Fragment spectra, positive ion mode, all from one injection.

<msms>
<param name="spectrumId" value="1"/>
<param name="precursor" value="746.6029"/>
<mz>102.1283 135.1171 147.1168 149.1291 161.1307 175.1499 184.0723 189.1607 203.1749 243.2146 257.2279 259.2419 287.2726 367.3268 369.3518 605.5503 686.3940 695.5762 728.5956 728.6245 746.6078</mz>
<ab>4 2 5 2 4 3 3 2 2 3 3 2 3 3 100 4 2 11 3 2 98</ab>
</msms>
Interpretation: Likely the lipid CE 22:6;O2 (C49H76O4, [M+NH4]+). Eluted at 9.0 min.
Fragment ions: m/z 147.1168 C11H15+; m/z 369.3518 C27H45+; m/z 605.5503 C39H73O4+; m/z 746.6078 C49H80NO4+ precursor

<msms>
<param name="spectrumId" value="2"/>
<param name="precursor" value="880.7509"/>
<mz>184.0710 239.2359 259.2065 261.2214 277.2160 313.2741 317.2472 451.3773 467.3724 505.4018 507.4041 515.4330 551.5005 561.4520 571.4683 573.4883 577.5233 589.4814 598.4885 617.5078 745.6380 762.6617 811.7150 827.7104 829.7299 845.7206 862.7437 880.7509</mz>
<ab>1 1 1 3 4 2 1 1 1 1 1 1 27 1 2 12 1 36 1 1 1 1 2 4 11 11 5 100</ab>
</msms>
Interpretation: Precursor loses H2O to 862.7437, H2O + NH3 to 845.7206. Eluted at 9.1 min.

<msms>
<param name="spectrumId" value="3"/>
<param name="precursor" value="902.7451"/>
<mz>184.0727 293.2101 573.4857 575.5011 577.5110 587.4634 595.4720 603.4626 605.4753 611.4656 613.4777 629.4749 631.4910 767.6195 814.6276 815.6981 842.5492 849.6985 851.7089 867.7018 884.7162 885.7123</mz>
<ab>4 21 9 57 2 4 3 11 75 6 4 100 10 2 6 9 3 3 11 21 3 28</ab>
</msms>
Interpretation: Tentative composition C55H100NO8+. Eluted at 8.6 min.
Fragment ions: m/z 293.2101 C18H29O3+; m/z 573.4857 C37H65O4+; m/z 575.5011 C37H67O4+; m/z 603.4626 C37H63O6+; m/z 605.4753 C37H65O6+; m/z 629.4749 C39H65O6+; m/z 631.4910 C39H67O6+; m/z 867.7018 C55H95O7+ loss of H2O + NH3; m/z 885.7123 C55H97O8+ loss of NH3

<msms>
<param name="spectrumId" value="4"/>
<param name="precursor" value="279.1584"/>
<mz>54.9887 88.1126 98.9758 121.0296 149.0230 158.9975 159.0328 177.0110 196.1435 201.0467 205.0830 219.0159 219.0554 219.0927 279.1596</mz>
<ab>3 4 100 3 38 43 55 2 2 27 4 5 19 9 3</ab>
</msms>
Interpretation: Reads as calcium adduct ion (CaC10H27N2O4+). Eluted at 8.7 min.

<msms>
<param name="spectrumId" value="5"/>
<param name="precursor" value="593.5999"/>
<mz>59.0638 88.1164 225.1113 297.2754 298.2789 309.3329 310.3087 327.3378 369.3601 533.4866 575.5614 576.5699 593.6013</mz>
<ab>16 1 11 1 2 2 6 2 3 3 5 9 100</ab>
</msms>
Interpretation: Tentative composition C38H77N2O2+. This scan alone may not settle the call. Eluted at 8.3 min.

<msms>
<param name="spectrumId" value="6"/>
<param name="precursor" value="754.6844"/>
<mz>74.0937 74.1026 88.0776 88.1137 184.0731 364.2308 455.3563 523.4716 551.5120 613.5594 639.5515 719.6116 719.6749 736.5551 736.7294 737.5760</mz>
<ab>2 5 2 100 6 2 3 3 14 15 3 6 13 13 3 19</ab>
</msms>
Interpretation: Tentative composition C46H92NO6+. This scan alone may not settle the call. Eluted at 9.1 min.

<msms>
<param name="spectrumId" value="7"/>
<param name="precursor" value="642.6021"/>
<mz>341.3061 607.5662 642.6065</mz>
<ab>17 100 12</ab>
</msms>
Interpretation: Tentative composition C39H80NO5+. Eluted at 8.9 min.
Fragment ions: m/z 341.3061 C21H41O3+; m/z 607.5662 C39H75O4+ loss of H2O + NH3; m/z 642.6065 C39H80NO5+ precursor

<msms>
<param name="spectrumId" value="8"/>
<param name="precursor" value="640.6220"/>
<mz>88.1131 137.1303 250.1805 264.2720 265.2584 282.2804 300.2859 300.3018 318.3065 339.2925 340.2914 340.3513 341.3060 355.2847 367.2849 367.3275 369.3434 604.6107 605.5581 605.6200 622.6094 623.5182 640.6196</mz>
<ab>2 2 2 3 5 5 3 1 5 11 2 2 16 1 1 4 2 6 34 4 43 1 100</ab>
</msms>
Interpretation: Likely formula C40H81NO4 ([M+H]+, ion C40H82NO4+). Eluted at 8.2 min.
Fragment ions: m/z 88.1131 C5H14N+; m/z 282.2804 C18H36NO+; m/z 341.3060 C21H41O3+; m/z 622.6094 C40H80NO3+ loss of H2O; m/z 640.6196 C40H82NO4+ precursor

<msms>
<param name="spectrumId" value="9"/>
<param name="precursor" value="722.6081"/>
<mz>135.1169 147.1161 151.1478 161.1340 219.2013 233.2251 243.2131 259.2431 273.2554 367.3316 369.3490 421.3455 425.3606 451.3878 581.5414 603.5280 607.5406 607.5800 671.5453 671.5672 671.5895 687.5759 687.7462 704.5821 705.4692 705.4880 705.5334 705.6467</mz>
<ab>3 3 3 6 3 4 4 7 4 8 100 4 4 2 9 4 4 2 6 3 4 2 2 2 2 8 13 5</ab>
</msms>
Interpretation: Tentative composition C47H80NO4+. Eluted at 9.1 min.
Fragment ions: m/z 161.1340 C12H17+; m/z 233.2251 C17H29+; m/z 243.2131 C18H27+; m/z 259.2431 C19H31+; m/z 369.3490 C27H45+; m/z 421.3455 C30H45O+

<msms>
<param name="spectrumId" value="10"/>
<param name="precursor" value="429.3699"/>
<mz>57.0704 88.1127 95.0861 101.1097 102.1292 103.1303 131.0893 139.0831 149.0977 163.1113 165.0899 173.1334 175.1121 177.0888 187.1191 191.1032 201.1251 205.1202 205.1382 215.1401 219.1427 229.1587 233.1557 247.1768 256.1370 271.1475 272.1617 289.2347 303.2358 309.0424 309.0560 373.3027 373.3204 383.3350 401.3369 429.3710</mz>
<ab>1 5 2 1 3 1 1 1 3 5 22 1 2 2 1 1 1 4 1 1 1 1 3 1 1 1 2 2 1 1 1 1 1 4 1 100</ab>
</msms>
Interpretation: Tentative composition C29H49O2+. This scan alone may not settle the call. Eluted at 8.4 min.
Fragment ions: m/z 95.0861 C7H11+; m/z 149.0977 C10H13O+; m/z 163.1113 C11H15O+; m/z 165.0899 C10H13O2+; m/z 175.1121 C12H15O+; m/z 229.1587 C16H21O+; m/z 233.1557 C15H21O2+; m/z 383.3350 C27H43O+ loss of C2H6O; m/z 429.3710 C29H49O2+ precursor

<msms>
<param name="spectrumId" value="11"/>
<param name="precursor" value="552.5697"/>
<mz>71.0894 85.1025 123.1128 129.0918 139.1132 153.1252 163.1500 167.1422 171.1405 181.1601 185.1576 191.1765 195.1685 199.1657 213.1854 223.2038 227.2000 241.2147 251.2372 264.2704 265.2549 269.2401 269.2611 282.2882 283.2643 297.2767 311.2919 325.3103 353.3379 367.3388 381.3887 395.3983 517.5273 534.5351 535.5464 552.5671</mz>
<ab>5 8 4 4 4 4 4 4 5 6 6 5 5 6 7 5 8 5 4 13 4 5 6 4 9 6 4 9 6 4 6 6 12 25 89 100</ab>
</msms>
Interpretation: Tentative composition C36H74NO2+. Eluted at 8.4 min.
Fragment ions: m/z 85.1025 C6H13+; m/z 129.0918 C7H13O2+; m/z 139.1132 C9H15O+; m/z 163.1500 C12H19+; m/z 167.1422 C11H19O+; m/z 181.1601 C12H21O+; m/z 213.1854 C13H25O2+; m/z 227.2000 C14H27O2+; m/z 241.2147 C15H29O2+; m/z 251.2372 C17H31O+; m/z 264.2704 C18H34N+; m/z 265.2549 C18H33O+; m/z 283.2643 C18H35O2+; m/z 297.2767 C19H37O2+; m/z 325.3103 C21H41O2+; m/z 535.5464 C36H71O2+ loss of NH3; m/z 552.5671 C36H74NO2+ precursor

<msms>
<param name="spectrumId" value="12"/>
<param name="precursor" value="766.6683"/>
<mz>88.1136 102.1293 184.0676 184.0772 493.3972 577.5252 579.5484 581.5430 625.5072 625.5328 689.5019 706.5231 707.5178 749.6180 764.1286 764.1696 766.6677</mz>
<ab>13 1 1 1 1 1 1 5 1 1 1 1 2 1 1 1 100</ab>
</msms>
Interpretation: Small ions: 102.1293 C6H16N+, 88.1136 C5H14N+. Eluted at 8.7 min.

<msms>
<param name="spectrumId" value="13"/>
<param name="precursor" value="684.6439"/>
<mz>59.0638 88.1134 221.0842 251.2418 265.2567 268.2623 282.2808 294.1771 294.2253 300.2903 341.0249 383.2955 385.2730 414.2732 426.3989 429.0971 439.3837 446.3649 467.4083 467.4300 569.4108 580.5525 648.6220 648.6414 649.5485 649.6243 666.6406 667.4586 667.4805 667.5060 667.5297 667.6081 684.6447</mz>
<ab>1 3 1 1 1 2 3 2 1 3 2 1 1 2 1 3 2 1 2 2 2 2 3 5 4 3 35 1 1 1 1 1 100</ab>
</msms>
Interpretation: A weak lead: Cer 42:0;O4, C42H85NO5, [M+H]+. This scan alone may not settle the call. Eluted at 8.4 min.
Fragment ions: m/z 88.1134 C5H14N+; m/z 268.2623 C17H34NO+; m/z 282.2808 C18H36NO+; m/z 300.2903 C18H38NO2+; m/z 666.6406 C42H84NO4+ loss of H2O; m/z 684.6447 C42H86NO5+ precursor

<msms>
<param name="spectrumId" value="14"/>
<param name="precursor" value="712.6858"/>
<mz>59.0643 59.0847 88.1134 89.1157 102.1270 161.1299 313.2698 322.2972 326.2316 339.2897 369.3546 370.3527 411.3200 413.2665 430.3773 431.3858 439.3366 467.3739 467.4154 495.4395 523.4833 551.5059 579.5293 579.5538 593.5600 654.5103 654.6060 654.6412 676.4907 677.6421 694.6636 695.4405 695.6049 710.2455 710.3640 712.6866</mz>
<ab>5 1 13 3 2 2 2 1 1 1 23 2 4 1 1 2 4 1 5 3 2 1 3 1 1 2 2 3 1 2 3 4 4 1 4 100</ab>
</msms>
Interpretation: Small ions: 102.1270 C6H16N+, 88.1134 C5H14N+, 59.0847 C4H11+. Eluted at 8.5 min.

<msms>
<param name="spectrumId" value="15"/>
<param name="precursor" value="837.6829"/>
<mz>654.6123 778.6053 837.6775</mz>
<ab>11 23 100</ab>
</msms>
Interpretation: Likely the lipid SM 42:1;O2 (C47H95N2O6P, [M+Na]+). Eluted at 8.6 min.
Fragment ions: m/z 778.6053 C44H86NNaO6P+ loss of C3H9N; m/z 837.6775 C47H95N2NaO6P+ precursor

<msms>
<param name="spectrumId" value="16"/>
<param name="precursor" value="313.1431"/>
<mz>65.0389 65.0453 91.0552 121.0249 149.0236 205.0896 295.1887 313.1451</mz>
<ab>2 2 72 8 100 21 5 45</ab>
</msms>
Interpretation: Likely Benzyl butyl phthalate, CCCCOC(=O)c1ccccc1C(=O)OCc1ccccc1 or a close isomer (C19H20O4, [M+H]+). Eluted at 8.3 min.
Fragment ions: m/z 91.0552 C7H7+; m/z 149.0236 C8H5O3+; m/z 313.1451 C19H21O4+ precursor
Chance of each structure for C19H20O4 [M+H]+: 0.45 Benzyl butyl phthalate, CCCCOC(=O)c1ccccc1C(=O)OCc1ccccc1; 0.55 something else

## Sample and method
Organism or sample type: Mus musculus
Study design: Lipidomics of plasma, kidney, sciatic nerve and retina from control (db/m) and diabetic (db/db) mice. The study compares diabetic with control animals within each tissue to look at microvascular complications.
Material: plasma
Genotype: db/db
Enos background: +/+
Health: diabetic
Study: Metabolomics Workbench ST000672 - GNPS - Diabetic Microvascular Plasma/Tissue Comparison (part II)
